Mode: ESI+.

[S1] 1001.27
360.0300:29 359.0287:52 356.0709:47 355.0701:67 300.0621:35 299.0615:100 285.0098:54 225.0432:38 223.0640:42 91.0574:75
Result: Likely siloxane background ion. Elutes at 703 s.

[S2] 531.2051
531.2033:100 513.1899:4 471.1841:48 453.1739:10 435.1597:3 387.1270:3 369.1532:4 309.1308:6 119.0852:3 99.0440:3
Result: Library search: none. No confident formula. Small ions: 119.0852 C9H11+, 99.0440 C5H7O2+. Elutes at 476 s.

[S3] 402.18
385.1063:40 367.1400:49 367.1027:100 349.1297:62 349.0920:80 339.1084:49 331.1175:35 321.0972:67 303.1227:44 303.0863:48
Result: Likely metal adduct ion. Elutes at 170 s.

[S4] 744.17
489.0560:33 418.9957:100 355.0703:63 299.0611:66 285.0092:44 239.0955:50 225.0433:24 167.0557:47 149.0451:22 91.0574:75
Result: Likely siloxane background ion. Elutes at 715 s.

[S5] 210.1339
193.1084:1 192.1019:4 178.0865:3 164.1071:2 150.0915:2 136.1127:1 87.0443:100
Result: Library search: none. No confident formula. Elutes at 159 s.

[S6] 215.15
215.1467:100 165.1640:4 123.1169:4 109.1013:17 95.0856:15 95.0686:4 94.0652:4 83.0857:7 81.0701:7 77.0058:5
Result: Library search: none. No confident formula. Small ions: 123.1169 C9H15+, 95.0856 C7H11+, 94.0652 C6H8N+. Elutes at 496 s.

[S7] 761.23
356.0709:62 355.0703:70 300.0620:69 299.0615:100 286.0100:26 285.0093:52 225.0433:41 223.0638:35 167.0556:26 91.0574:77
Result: Likely siloxane background ion. Elutes at 779 s.

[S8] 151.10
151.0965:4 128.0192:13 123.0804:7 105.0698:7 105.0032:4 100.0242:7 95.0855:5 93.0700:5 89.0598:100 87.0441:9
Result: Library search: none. No confident formula. Small ions: 123.0804 C8H11O+, 105.0698 C8H9+, 95.0855 C7H11+. Elutes at 66 s.

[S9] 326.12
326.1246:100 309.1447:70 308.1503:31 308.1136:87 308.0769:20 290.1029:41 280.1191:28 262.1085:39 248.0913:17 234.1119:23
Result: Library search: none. No confident formula. Elutes at 166 s.

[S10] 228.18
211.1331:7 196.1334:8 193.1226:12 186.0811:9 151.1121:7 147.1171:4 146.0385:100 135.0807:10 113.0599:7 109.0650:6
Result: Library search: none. No confident formula. Elutes at 383 s.

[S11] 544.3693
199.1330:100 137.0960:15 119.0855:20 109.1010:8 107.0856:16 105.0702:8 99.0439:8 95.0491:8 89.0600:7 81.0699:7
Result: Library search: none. No confident formula. Small ions: 137.0960 C9H13O+, 119.0855 C9H11+, 107.0856 C8H11+. Elutes at 490 s.

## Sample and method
Source given for the study: environmental samples
Instrument: Q Exactive
Sample metadata: material: reef seawater dissolved organic matter (PPL extract); extract: solid-phase extraction (PPL); setting: coral reef, Moorea
Title: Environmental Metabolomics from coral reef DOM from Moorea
